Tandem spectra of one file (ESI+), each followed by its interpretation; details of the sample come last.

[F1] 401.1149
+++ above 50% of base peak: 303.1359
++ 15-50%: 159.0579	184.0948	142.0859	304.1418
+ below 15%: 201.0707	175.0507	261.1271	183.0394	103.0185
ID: Tentatively S-acetylphosphopantotheine, CC(=O)SCCNC(=O)CCNC(=O)C(O)C(C)(C)COP(=O)(O)O (C13H25N2O8PS, [M+H]+). Likely class: Carboxylic acids and derivatives. RT 1.3 min.
Possible structures for C13H25N2O8PS [M+H]+ (probability): S-acetylphosphopantotheine, CC(=O)SCCNC(=O)CCNC(=O)C(O)C(C)(C)COP(=O)(O)O, p=0.69; other, p=0.31
Peak assignments: 303.1359 C13H23N2O4S+ (H3PO4 lost); 184.0948 C9H14NO3+; 183.0394 C7H7N2O4+; 175.0507 C7H12O3P+; 159.0579 C6H11N2OS+; 142.0859 C7H12NO2+

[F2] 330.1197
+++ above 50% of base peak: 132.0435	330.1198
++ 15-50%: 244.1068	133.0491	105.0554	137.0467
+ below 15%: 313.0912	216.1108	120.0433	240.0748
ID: Formula candidates: C11H22N3NaO5P+, score 0.14. RT 2.4 min.

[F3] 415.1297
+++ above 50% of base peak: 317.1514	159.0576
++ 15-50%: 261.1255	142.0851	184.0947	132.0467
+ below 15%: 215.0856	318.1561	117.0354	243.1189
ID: Likely CCC(=O)SCCNC(=O)CCNC(=O)C(O)C(C)(C)COP(=O)(O)O (C14H27N2O8PS, [M+H]+). Likely class: Carboxylic acids and derivatives. RT 2.6 min.
Possible structures for C14H27N2O8PS [M+H]+ (probability): CCC(=O)SCCNC(=O)CCNC(=O)C(O)C(C)(C)COP(=O)(O)O, p=0.73; other, p=0.27
Peak assignments: 317.1514 C14H25N2O4S+ (piece *CC(C)(C)C(O)C(=O)NCCC(=O)NCCSC(=O)CC); 261.1255 C11H21N2O3S+ (C3H7O5P lost); 184.0947 C9H14NO3+; 159.0576 C6H11N2OS+; 142.0851 C7H12NO2+; 132.0467 C5H10NOS+ (piece *NCCSC(=O)CC); 117.0354 C5H9OS+ (piece *CCSC(=O)CC)

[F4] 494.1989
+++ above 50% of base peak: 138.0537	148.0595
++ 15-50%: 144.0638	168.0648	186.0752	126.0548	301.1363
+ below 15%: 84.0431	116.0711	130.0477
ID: Tentatively CC(=O)NC1C(O)OC(CO)C(O)C1OC(C)C(=O)NC(C)C(=O)NC(CCC(=O)O)C(=O)O or a related isomer (C19H31N3O12, [M+H]+). RT 0.5 min.
Possible structures for C19H31N3O12 [M+H]+ (probability): CC(=O)NC1C(O)OC(CO)C(O)C1OC(C)C(=O)NC(C)C(=O)NC(CCC(=O)O)C(=O)O, p=0.58; other, p=0.42
Peak assignments: 301.1363 C13H21N2O6+ (C6H11NO6 lost); 186.0752 C8H12NO4+; 168.0648 C8H10NO3+; 148.0595 C5H10NO4+; 144.0638 C6H10NO3+; 138.0537 C7H8NO2+; 126.0548 C6H8NO2+; 84.0431 C4H6NO+

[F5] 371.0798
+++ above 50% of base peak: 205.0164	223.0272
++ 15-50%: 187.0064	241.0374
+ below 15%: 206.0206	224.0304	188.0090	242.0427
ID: Formula candidates: C17H15N4O4S+, score 0.36. RT 2.8 min.

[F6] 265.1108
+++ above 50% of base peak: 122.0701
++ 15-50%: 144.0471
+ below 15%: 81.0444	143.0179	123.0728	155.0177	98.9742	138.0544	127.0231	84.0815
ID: Composition C12H17N4OS+; not identified further. Likely class: Diazines. This scan alone may not settle the call. RT 0.2 min.
Peak assignments: 144.0471 C6H10NOS+ (C6H7N3 lost); 122.0701 C6H8N3+ (C6H9NOS lost); 81.0444 C4H5N2+ (C8H12N2OS lost)

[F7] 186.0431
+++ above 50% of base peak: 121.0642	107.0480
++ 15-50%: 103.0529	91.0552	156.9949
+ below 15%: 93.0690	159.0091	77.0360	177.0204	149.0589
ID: No confident match or formula. RT 2.8 min.

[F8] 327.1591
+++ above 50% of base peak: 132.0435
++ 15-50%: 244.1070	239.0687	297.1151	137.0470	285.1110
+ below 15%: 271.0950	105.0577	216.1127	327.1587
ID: Best ion formula, uncertain: C20H23O4+. Some main peaks are unassigned, so the spectrum may be mixed. RT 2.4 min.

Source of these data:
Organism or sample type: Mus musculus
Acquired on: maXis
Sample metadata: time: day 10; method: C18 reverse phase, positive ESI, Bruker maXis Impact; sex: female; treatment: Salmonella infection; health: healthy; material: feces; extract: 50% methanol
Study: SEED - Mouse Fecal Samples
MassIVE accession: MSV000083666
